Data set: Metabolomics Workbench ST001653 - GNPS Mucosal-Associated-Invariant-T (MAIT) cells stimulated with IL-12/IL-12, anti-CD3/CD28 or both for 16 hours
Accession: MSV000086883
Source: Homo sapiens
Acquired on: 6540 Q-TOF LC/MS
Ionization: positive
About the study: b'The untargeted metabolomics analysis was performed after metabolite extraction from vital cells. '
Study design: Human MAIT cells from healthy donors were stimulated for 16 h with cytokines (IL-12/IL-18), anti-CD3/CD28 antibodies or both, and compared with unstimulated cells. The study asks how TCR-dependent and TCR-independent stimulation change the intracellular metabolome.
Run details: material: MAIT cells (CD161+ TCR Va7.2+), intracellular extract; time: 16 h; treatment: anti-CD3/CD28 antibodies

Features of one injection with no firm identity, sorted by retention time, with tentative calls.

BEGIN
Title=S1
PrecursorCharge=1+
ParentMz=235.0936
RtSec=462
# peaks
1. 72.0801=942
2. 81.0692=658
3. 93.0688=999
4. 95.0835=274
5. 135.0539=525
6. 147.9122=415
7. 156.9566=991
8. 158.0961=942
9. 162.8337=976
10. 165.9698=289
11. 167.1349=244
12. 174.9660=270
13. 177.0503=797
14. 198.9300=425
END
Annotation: Ion formula probably C11H16NaO4+. Much of the strong signal is not assigned to this ion.

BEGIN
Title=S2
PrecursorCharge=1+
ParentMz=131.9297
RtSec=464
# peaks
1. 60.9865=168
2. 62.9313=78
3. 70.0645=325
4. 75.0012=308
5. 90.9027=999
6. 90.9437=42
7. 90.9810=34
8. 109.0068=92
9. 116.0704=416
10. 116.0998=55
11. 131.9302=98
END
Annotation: Reads as inorganic or metal-containing ion. A better scan would help confirm this.

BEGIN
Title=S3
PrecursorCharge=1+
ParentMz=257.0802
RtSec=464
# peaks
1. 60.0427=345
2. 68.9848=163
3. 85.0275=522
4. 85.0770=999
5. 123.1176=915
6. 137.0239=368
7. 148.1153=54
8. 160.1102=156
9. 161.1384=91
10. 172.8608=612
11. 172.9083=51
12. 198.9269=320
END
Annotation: Fragments with one fitting formula: 85.0275 C4H5O2+.

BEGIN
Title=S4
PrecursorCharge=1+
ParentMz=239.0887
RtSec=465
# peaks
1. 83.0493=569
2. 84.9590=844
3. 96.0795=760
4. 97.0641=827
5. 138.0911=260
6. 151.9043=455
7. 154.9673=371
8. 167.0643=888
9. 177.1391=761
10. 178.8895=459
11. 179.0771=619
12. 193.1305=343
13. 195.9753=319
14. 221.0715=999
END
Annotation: Fragments with one fitting formula: 83.0493 C5H7O+.

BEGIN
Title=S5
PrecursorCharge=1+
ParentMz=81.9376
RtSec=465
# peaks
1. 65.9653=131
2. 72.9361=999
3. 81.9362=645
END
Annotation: Reads as inorganic or metal-containing ion.

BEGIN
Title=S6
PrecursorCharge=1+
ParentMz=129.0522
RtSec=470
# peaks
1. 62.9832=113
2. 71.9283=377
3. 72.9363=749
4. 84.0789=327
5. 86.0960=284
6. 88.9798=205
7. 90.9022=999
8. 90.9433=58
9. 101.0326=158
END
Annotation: Reads as inorganic or metal-containing ion. A better scan would help confirm this.

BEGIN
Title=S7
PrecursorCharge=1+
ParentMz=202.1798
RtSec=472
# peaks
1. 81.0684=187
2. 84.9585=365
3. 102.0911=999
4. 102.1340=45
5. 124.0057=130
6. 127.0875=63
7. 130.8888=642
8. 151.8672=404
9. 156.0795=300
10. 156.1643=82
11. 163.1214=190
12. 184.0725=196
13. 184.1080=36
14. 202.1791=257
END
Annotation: Ion formula probably C11H24NO2+. Much of the strong signal is not assigned to this ion.

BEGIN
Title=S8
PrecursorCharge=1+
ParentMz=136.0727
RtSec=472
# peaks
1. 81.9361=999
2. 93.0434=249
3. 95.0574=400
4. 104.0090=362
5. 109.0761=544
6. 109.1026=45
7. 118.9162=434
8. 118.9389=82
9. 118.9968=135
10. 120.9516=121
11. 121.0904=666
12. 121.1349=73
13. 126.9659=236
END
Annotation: Ion formula probably C6H11NNaO+. This ion alone may not settle the call. Much of the strong signal is not assigned to this ion.

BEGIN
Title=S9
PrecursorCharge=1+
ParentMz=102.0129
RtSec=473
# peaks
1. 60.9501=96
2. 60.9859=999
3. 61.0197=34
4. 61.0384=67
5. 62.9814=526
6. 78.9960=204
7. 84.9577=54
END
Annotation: Reads as inorganic or metal-containing ion. A better scan would help confirm this.

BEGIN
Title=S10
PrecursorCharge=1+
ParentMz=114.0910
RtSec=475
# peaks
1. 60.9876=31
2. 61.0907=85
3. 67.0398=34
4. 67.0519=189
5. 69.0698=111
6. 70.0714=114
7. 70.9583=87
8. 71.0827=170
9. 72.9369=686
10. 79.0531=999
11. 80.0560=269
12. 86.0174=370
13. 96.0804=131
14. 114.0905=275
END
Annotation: Composition C6H12NO+; not identified further. Much of the strong signal is not assigned to this ion.

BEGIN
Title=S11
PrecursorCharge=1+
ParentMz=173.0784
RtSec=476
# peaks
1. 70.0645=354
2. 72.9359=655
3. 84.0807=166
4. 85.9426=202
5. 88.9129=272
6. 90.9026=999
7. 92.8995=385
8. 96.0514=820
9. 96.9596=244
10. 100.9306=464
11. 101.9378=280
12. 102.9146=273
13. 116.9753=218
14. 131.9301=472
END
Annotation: Reads as inorganic or metal-containing ion. A better scan would help confirm this.

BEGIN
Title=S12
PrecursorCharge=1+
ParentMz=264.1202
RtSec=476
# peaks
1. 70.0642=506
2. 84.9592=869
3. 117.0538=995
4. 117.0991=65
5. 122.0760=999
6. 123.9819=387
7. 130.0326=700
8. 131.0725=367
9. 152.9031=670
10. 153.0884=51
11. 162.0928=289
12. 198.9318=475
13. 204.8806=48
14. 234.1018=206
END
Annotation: Fragments with one fitting formula: 117.0538 C5H9O3+, 70.0642 C4H8N+.

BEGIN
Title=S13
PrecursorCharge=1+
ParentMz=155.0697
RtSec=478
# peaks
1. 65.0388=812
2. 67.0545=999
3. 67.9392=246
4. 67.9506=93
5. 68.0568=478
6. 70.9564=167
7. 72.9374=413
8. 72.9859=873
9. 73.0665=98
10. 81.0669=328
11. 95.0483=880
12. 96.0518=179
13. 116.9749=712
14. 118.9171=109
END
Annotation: Likely formula C8H10O3 ([M+H]+, ion C8H11O3+). Much of the strong signal is not assigned to this ion.

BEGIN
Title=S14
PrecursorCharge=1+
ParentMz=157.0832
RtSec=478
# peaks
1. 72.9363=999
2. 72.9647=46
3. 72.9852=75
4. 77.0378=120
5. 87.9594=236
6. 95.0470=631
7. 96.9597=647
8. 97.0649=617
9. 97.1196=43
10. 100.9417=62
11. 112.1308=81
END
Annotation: Reads as inorganic or metal-containing ion. A better scan would help confirm this.

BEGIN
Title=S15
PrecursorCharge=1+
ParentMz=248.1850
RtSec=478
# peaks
1. 69.0703=445 = C5H9+
2. 70.0655=465 = C4H8N+
3. 88.0752=161 = C4H10NO+
4. 102.0899=389
5. 104.0701=276 = C4H10NO2+
6. 106.0854=615 = C4H12NO2+
7. 133.0651=423 = C9H9O+
8. 140.9130=200
9. 154.1214=397 = C9H16NO+ loss of C3H10O3
10. 198.9301=205
11. 202.9035=278
12. 212.9450=879
13. 230.1743=462 = C12H24NO3+ loss of H2O
14. 248.1843=999 = precursor
END
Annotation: Likely formula C12H25NO4 ([M+H]+, ion C12H26NO4+).
